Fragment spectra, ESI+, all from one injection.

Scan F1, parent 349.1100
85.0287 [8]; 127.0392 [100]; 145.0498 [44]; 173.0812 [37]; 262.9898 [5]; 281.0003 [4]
Tentative formulas, best first: C18H21O5S+, score 0.16. Fragments with one fitting formula: 85.0287 C4H5O2+. RT = 1.8 min

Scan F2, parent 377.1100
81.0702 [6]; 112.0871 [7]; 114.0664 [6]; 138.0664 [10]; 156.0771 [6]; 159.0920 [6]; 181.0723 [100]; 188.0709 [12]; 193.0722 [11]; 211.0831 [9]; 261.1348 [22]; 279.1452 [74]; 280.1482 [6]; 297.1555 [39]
Fragments with one fitting formula: 159.0920 C10H11N2+, 81.0702 C6H9+. RT = 1.8 min

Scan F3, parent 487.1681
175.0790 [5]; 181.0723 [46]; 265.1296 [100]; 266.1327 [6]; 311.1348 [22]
Tentative formulas, best first: C20H31N4O6S2+, score 0.12. Precursor loses C6H8O6 to 311.1348. RT = 1.8 min

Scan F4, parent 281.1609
55.0549 [5] "C4H7+"; 84.0810 [6] "C5H10N+"; 89.0599 [8]; 113.0599 [4] "C6H9O2+"; 136.0760 [6] "C8H10NO+"; 156.0645 [16] "C5H8N4O2+•"; 171.0880 [100] "C6H11N4O2+"; 199.0829 [14] "C7H11N4O3+ (C6H10 lost)"; 201.0984 [5] "C7H13N4O3+ (C6H8 lost)"; 253.1663 [72] "C12H21N4O2+ (CO lost)"; 254.1693 [4]; 281.1613 [23] "precursor"
Best ion formula, uncertain: C13H21N4O3+. RT = 1.9 min.
Candidates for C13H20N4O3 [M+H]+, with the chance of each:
- ciclosidomine, O=C([N-]c1c[n+](N2CCOCC2)no1)C1CCCCC1 0.22
- not listed 0.78

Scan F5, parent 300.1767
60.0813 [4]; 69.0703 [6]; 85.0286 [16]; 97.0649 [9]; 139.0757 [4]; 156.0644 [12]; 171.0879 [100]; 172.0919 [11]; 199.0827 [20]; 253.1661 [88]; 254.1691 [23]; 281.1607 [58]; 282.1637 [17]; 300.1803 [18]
Fragments with one fitting formula: 85.0286 C4H5O2+, 69.0703 C5H9+. RT = 1.9 min

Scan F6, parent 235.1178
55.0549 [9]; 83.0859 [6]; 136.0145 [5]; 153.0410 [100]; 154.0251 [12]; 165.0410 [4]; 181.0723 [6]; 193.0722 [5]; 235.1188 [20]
Best ion formula, uncertain: C10H19O6+. Another ion of the same compound would help confirm this. Some main peaks are unassigned, so the spectrum may be mixed. RT = 1.9 min

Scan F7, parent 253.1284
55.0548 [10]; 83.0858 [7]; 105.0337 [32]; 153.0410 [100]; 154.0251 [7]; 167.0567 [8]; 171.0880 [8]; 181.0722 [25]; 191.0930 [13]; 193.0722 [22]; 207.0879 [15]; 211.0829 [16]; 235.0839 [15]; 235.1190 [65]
Tentative formulas, best first: C11H17N4O3+, score 0.51. The first would be C11H16N4O3 as [M+H]+. Under C11H17N4O3+: assigned ions: 235.1190 C11H15N4O2+, 211.0829 C8H11N4O3+, 207.0879 C9H11N4O2+, 193.0722 C8H9N4O2+, 191.0930 C9H11N4O+, 181.0722 C7H9N4O2+, 171.0880 C6H11N4O2+, 167.0567 C6H7N4O2+, 154.0251 C5H4N3O3+, 153.0410 C5H5N4O2+, 105.0337 C7H5O+, 83.0858 C6H11+, 55.0548 C4H7+. Precursor loses H2O to 235.1190. RT = 1.9 min

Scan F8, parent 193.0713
61.0112 [12]; 69.0704 [49] "C5H9+"; 81.0450 [14] "C4H5N2+"; 97.0650 [12] "C6H9O+ (C2N4O lost)"; 115.0756 [30]; 119.0494 [32]; 122.0714 [15] "C6H8N3+ (C2HNO2 lost)"; 133.1014 [21]; 136.0508 [18] "C6H6N3O+ (C2H3NO lost)"; 149.0475 [11]; 154.0614 [17] "C6H8N3O2+ (C2HN lost)"; 165.0775 [46] "C7H9N4O+ (CO lost)"; 175.0790 [33]; 193.0724 [100] "precursor"
Best ion formula, uncertain: C8H9N4O2+. May be an in-source fragment. RT = 1.9 min

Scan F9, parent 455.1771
81.0702 [4] "C6H9+"; 99.0806 [20] "C6H11O+"; 181.0723 [100] "C7H9N4O2+"; 193.0722 [9] "C8H9N4O2+"; 211.0829 [5] "C8H11N4O3+"; 261.1347 [18]; 279.1452 [58] "C13H19N4O3+"; 297.1555 [23]
Best ion formula, uncertain: C19H27N4O9+. RT = 1.9 min

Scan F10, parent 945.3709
99.0806 [16] "C6H11O+"; 181.0722 [100] "C7H9N4O2+"; 193.0721 [8] "C8H9N4O2+"; 211.0829 [6] "C8H11N4O3+"; 261.1347 [32]; 279.1451 [97]; 280.1481 [6]; 297.1555 [99]; 298.1583 [6]; 455.1776 [4]
Ion C38H57N8O20+, likely [2M+H]+ of C19H28N4O10; structure open. Another ion of the same compound would help confirm this. RT = 1.9 min

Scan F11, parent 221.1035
150.1029 [3] "C8H12N3+ (C2HNO2 lost)"; 181.0722 [4] "C7H9N4O2+ (C3H4 lost)"; 192.0658 [17]; 193.0722 [53] "C8H9N4O2+ (C2H4 lost)"; 211.0829 [20]; 221.1038 [100] "precursor"
Best ion formula, uncertain: C10H13N4O2+. RT = 1.9 min.
Candidates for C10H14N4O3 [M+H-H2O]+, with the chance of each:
- 1-(3-hydroxypropyl)-3,7-dimethylpurine-2,6-dione, Cn1cnc2c1c(=O)n(CCCO)c(=O)n2C 0.29
- not listed 0.71

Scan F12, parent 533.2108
181.0723 [16] "C7H9N4O2+"; 193.0723 [10] "C8H9N4O2+"; 221.1038 [73] "C10H13N4O2+"; 249.0985 [100]; 250.1017 [4]; 267.1089 [90]
Best ion formula, uncertain: C22H29N8O8+. RT = 1.9 min

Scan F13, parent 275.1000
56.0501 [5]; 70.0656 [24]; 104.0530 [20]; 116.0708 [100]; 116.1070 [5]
Fragments with one fitting formula: 116.0708 C5H10NO2+, 70.0656 C4H8N+, 56.0501 C3H6N+. RT = 2.0 min

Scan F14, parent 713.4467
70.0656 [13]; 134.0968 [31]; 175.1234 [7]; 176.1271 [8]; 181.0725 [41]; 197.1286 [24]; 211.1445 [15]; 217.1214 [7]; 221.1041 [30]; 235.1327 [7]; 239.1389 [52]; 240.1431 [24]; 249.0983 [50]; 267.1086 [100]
Fragments with one fitting formula: 134.0968 C9H12N+, 70.0656 C4H8N+. RT = 2.0 min

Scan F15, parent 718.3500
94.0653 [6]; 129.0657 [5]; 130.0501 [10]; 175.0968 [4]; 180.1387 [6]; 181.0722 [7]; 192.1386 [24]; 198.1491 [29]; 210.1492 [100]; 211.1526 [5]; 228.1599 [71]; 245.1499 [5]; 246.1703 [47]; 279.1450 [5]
Fragments with one fitting formula: 130.0501 C5H8NO3+, 94.0653 C6H8N+. RT = 2.0 min

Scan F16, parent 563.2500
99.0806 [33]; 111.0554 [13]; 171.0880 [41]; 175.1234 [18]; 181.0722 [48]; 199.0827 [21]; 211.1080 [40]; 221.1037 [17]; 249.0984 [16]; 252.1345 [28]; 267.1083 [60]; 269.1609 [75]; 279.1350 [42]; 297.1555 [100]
Fragments with one fitting formula: 111.0554 C5H7N2O+. RT = 2.0 min

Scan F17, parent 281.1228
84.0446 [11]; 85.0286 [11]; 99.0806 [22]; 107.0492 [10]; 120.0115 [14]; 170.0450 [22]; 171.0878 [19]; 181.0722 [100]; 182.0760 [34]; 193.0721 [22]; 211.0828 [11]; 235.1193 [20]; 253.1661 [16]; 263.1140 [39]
Fragments with one fitting formula: 85.0286 C4H5O2+, 84.0446 C4H6NO+. RT = 2.0 min

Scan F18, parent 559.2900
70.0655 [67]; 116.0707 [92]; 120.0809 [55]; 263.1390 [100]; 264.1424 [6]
Fragments with one fitting formula: 120.0809 C8H10N+, 116.0707 C5H10NO2+, 70.0655 C4H8N+. RT = 2.0 min

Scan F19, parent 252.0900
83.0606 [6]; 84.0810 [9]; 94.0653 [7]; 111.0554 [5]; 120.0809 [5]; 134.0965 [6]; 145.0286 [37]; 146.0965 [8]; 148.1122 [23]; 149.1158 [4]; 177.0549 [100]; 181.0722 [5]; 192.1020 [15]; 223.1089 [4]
Fragments with one fitting formula: 148.1122 C10H14N+, 146.0965 C10H12N+, 134.0965 C9H12N+, 111.0554 C5H7N2O+, 94.0653 C6H8N+, 84.0810 C5H10N+, 83.0606 C4H7N2+. RT = 2.0 min

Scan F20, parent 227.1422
71.0495 [17] "C4H7O+"; 84.0446 [22] "C4H6NO+"; 86.0966 [100] "C5H12N+"; 109.0649 [11] "C7H9O+"; 113.0598 [17] "C6H9O2+"; 114.0551 [16] "C5H8NO2+"; 114.0914 [12] "C6H12NO+"; 116.1071 [22] "C6H14NO+"; 121.1013 [22] "C9H13+"; 125.0710 [21] "C6H9N2O+"; 130.0500 [24] "C5H8NO3+ (C6H11N lost)"; 163.1120 [13]; 191.1068 [17]; 227.1399 [68] "precursor"
Best ion formula, uncertain: C11H19N2O3+. RT = 2.0 min

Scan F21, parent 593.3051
70.0655 [5] "C4H8N+"; 83.0606 [6] "C4H7N2+"; 99.0806 [36] "C6H11O+"; 111.0553 [11] "C5H7N2O+"; 171.0879 [40] "C6H11N4O2+"; 181.0722 [52] "C7H9N4O2+"; 199.0827 [19] "C7H11N4O3+"; 211.1078 [34] "C10H15N2O3+"; 252.1344 [24] "C12H18N3O3+"; 261.1349 [10]; 269.1608 [76]; 279.1456 [32]; 297.1554 [100]; 298.1584 [6]
Best ion formula, uncertain: C26H41N8O8+. Another ion of the same compound would help confirm this. RT = 2.1 min

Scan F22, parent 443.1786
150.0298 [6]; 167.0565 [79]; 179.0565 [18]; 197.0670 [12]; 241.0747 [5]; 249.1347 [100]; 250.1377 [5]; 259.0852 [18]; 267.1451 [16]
Tentative formulas, best first: C19H31N4O4S2+, score 0.14. Precursor loses C6H8O6 to 267.1451. Fragments with one fitting formula: 150.0298 C6H4N3O2+. RT = 2.1 min

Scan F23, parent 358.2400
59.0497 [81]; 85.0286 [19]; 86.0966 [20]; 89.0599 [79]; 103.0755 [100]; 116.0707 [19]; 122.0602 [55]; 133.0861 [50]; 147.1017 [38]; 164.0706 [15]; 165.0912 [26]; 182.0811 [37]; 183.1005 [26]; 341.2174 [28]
Fragments with one fitting formula: 116.0707 C5H10NO2+, 89.0599 C4H9O2+, 86.0966 C5H12N+, 85.0286 C4H5O2+, 59.0497 C3H7O+. RT = 2.1 min

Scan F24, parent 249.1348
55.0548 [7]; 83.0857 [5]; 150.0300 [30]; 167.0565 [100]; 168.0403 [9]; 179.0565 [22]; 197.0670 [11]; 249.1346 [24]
Best ion formula, uncertain: C11H21O6+. This scan alone may not settle the call. RT = 2.2 min

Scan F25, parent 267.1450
124.0506 [4] "C5H6N3O+"; 150.0300 [14] "C6H4N3O2+"; 167.0566 [100] "C6H7N4O2+"; 168.0597 [4]; 179.0565 [20] "C7H7N4O2+ (C5H12O lost)"; 197.0670 [8] "C7H9N4O3+ (C5H10 lost)"; 249.1347 [52] "C12H17N4O2+ (H2O lost)"; 267.1448 [5] "precursor"
Ion C12H19N4O3+, likely [M+H]+ of C12H18N4O3; structure open. RT = 2.2 min.
Candidates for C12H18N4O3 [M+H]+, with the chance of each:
- 1-(5-hydroxyhexyl)-3-methyl-7H-purine-2,6-dione, CC(O)CCCCn1c(=O)c2[nH]cnc2n(C)c1=O 0.26
- CCC(O)CCCn1c(=O)c2[nH]cnc2n(C)c1=O (in silico) 0.10
- not listed 0.64

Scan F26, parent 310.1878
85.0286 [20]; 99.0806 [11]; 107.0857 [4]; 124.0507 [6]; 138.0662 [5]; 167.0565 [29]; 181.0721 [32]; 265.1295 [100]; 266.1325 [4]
Precursor loses C2H7N to 265.1295. Fragments with one fitting formula: 85.0286 C4H5O2+. RT = 2.3 min

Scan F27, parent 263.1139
181.0722 [100] "C7H9N4O2+ (C5H6O lost)"; 193.0722 [39] "C8H9N4O2+ (C4H6O lost)"; 211.0828 [15] "C8H11N4O3+ (C4H4 lost)"; 219.0885 [6] "C10H11N4O2+ (C2H4O lost)"; 219.1238 [5] "C11H15N4O+ (CO2 lost)"; 235.1192 [22] "C11H15N4O2+ (CO lost)"; 263.1138 [15] "precursor"
Best ion formula, uncertain: C12H15N4O3+. RT = 2.3 min.
Candidates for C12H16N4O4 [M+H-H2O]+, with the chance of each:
- 5-(3,7-dimethyl-2,6-dioxopurin-1-yl)pentanoic acid, Cn1cnc2c1c(=O)n(CCCCC(=O)O)c(=O)n2C 0.29
- not listed 0.71

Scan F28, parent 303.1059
57.0704 [2] "C4H9+"; 60.0813 [2] "C3H10N+"; 85.0286 [8] "C4H5O2+"; 86.0966 [13] "C5H12N+"; 95.0858 [2] "C7H11+"; 99.0806 [3] "C6H11O+"; 102.0551 [17] "C4H8NO2+"; 113.0960 [2] "C7H13O+"; 130.0500 [3] "C5H8NO3+"; 132.1019 [3] "C6H14NO2+"; 144.0656 [10] "C6H10NO3+"; 172.0606 [5] "C7H10NO4+"; 257.1498 [2]; 303.1061 [100] "precursor"
Best ion formula, uncertain: C12H16N4NaO4+. Another ion of the same compound would help confirm this. RT = 2.3 min

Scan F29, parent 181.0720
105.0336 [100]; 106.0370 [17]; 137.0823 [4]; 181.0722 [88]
Ion formula C7H9N4O2+; adduct and structure open. RT = 2.3 min

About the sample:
Source: Homo sapiens
MS platform: Q Exactive
This injection: method: C18 positive ESI, Q Exactive; clinical group: healthy; extract: methanol; material: urine
Data set: Amerindians UrbanizationGradient
Tags: feces, urine, skin, urban
